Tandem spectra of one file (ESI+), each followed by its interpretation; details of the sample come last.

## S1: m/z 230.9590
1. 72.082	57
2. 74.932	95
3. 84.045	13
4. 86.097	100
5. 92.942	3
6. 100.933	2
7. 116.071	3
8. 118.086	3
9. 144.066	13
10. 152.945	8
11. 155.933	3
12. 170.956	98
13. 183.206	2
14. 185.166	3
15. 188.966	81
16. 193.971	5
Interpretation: Reads as inorganic or metal-containing ion. Retention 321 s.

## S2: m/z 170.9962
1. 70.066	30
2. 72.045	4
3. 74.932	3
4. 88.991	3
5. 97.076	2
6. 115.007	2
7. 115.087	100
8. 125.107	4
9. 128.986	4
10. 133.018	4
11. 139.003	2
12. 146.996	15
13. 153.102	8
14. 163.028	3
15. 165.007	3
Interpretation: No confident formula. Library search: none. Retention 328 s.

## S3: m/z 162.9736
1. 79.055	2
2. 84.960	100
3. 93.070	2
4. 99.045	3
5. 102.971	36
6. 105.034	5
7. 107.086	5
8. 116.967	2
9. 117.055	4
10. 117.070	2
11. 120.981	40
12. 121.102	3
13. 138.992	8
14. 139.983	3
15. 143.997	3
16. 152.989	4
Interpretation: Reads as calcium adduct ion (CaC3H7O3S+). Retention 335 s.

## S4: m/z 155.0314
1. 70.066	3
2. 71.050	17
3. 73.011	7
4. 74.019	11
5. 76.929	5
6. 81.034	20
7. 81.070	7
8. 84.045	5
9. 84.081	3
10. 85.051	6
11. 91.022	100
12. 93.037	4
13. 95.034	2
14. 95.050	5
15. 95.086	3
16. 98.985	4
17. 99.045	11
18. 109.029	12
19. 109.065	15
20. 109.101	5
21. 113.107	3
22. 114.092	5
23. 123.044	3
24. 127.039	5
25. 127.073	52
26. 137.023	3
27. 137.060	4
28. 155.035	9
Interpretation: Best ion formula, uncertain: C5H8NaO4+. Another ion of the same compound would help confirm this. Much of the strong signal is not assigned to this ion. Retention 319 s.

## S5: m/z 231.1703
1. 72.081	5 = C4H10N+ (loss of C7H13NO3)
2. 74.932	11
3. 86.097	100 = C5H12N+ (loss of C6H11NO3)
4. 118.086	3
5. 170.955	11
6. 185.165	2
7. 188.966	12
8. 231.170	6 = C11H23N2O3+ (precursor)
Interpretation: [M+H]+ of C11H22N2O3; a weak lead is H-Ile-Val-OH, CCC(C)C(N)C(=O)NC(C(=O)O)C(C)C or something close to it. Likely class: Carboxylic acids and derivatives. Retention 329 s.
Chance of each structure for C11H22N2O3 [M+H]+: H-Ile-Val-OH, CCC(C)C(N)C(=O)NC(C(=O)O)C(C)C, p=0.25 | Leucylvaline, CC(C)CC(N)C(=O)NC(C(=O)O)C(C)C, p=0.06 | something else, p=0.69

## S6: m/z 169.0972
1. 70.066	76 = C4H8N+ pyrrolinium (proline/pyrrolidine immonium)
2. 72.045	8 = C3H6NO+ (loss of C5H7NO)
3. 96.081	4 = C6H10N+ (loss of C2H3NO2)
4. 98.060	19 = C5H8NO+ (loss of C3H5NO)
5. 113.108	2
6. 141.102	8 = C7H13N2O+ (loss of CO)
7. 152.070	2
8. 169.097	100 = C8H13N2O2+ (precursor)
Interpretation: [M+H]+ of C8H12N2O2, probably Cyclo(-Ala-Pro), CC1N=C(O)C2CCCN2C1=O. Likely class: Carboxylic acids and derivatives. Retention 320 s.
Chance of each structure for C8H12N2O2 [M+H]+: Cyclo(-Ala-Pro), CC1N=C(O)C2CCCN2C1=O, p=0.71 | something else, p=0.29

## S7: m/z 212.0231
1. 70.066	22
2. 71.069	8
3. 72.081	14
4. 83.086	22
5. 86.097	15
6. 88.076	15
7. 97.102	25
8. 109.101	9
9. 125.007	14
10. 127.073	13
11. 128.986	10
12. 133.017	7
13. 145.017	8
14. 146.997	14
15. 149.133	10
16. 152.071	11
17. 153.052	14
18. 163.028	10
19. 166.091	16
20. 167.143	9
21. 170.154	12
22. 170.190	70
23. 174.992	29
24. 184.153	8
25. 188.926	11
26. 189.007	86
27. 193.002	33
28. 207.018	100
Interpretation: Fragments with one fitting formula: 88.076 C4H10NO+, 72.081 C4H10N+, 70.066 C4H8N+. Possible markers: 70.066 (proline immonium). No confident formula. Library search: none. Retention 324 s.

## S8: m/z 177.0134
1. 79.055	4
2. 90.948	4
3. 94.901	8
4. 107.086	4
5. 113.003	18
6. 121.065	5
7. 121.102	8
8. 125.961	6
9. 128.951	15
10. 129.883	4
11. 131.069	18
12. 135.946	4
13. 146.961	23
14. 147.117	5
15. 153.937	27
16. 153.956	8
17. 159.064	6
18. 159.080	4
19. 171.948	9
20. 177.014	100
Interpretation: No confident formula. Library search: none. Retention 327 s.

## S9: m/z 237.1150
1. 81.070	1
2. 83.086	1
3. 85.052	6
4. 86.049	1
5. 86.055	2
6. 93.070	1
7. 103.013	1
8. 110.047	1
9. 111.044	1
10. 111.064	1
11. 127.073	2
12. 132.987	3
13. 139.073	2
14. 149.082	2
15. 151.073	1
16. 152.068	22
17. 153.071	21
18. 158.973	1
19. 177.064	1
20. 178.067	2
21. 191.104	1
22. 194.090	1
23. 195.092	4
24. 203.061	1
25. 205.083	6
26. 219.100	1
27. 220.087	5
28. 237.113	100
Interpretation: Best ion formula, uncertain: C6H10N11+. The selected precursor is its M+1 isotope peak. Retention 335 s.

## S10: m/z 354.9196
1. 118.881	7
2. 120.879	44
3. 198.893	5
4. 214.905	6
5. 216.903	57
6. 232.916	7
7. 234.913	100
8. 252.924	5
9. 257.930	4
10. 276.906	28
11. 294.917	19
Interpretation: Reads as inorganic or metal-containing ion. Retention 329 s.

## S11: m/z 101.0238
1. 73.029	100 = C3H5O2+ (loss of CO)
2. 83.050	3
3. 91.040	7
4. 101.024	22 = C4H5O3+ (precursor)
Interpretation: Best ion formula, uncertain: C4H5O3+. May be an in-source fragment. Retention 321 s.

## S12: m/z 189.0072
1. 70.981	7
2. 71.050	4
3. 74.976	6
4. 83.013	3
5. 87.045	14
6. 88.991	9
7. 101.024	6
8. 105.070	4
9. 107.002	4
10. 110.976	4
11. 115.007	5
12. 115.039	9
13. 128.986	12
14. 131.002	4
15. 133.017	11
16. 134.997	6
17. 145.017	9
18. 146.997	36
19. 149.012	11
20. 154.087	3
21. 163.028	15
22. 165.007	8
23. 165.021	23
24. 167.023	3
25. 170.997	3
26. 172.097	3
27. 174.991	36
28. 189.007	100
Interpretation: Reads as calcium adduct ion (CaC6H8NO2Na+). Retention 321 s.

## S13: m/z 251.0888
1. 76.928	3
2. 81.034	24 = C5H5O+ (loss of C4H6N6O2)
3. 97.029	7 = C5H5O2+ (loss of C4H6N6O)
4. 107.049	4
5. 125.024	72
6. 127.073	29
7. 136.076	4
8. 139.073	12
9. 143.034	3
10. 155.022	2
11. 172.952	4
12. 174.991	2
13. 177.043	3
14. 179.104	7 = C7H11N6+ (loss of C2O3)
15. 187.079	2
16. 189.007	8
17. 190.963	3
18. 191.086	2
19. 193.002	3
20. 205.082	6
21. 207.018	12
22. 207.053	4
23. 207.099	10 = C8H11N6O+ (loss of CO2)
24. 209.022	3
25. 223.108	2
26. 225.064	3
27. 233.078	24 = C9H9N6O2+ (loss of H2O)
28. 251.088	100 = C9H11N6O3+ (precursor)
Interpretation: Best ion formula, uncertain: C9H11N6O3+. Retention 327 s.

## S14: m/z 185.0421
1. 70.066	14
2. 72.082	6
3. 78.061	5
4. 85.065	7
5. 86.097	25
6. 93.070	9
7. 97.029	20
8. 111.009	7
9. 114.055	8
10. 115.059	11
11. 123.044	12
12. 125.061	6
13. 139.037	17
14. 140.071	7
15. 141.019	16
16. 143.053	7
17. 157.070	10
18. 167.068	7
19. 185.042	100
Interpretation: Neutral losses: CH2O2 to 139.037. Fragments with one fitting formula: 141.019 C6H5O4+, 85.065 C5H9O+. No confident formula. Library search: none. Retention 325 s.

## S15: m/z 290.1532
1. 70.066	11 = C4H8N+
2. 86.097	3
3. 112.076	5 = C6H10NO+ (loss of C6H14N2O2S)
4. 125.072	7 = C6H9N2O+ (loss of C6H15NO2S)
5. 127.073	2
6. 174.992	7
7. 181.097	100 = C9H13N2O2+ (loss of C3H11NOS)
8. 189.007	21
9. 193.001	4
10. 207.017	27
11. 245.096	26 = C10H17N2O3S+ (loss of C2H7N)
12. 249.011	15
13. 267.021	3
Interpretation: Best ion formula, uncertain: C12H24N3O3S+. Retention 318 s.

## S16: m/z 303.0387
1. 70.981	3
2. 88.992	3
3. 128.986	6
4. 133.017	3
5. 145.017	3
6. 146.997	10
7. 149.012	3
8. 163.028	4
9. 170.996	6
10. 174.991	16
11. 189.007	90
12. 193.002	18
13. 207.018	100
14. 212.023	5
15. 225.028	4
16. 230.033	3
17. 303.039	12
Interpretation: Reads as metal adduct ion. Retention 326 s.

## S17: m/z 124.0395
1. 80.050	7 = C5H6N+ (loss of CO2)
2. 81.058	1
3. 94.066	1
4. 96.045	11 = C5H6NO+ (loss of CO)
5. 96.081	1
6. 112.040	14
7. 124.040	100 = C6H6NO2+ (precursor)
Interpretation: Likely formula C6H5NO2 ([M+H]+, ion C6H6NO2+). Retention 318 s.

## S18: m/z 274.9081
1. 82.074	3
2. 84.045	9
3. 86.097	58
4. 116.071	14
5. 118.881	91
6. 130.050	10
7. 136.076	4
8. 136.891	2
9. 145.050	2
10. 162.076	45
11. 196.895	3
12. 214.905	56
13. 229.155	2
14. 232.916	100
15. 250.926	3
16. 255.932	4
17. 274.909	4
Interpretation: Reads as inorganic or metal-containing ion. Retention 324 s.

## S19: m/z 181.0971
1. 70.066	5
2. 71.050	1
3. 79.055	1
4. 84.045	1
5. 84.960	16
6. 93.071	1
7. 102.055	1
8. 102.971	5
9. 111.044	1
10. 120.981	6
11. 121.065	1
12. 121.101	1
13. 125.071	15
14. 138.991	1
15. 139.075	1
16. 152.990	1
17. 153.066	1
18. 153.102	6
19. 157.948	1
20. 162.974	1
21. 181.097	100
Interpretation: The ion is C9H13N2O2+. This scan alone may not settle the call. Retention 328 s.

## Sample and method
Organism listed for the study: Streptomyces
Instrument: Q Exactive
Extract: methanol
Title: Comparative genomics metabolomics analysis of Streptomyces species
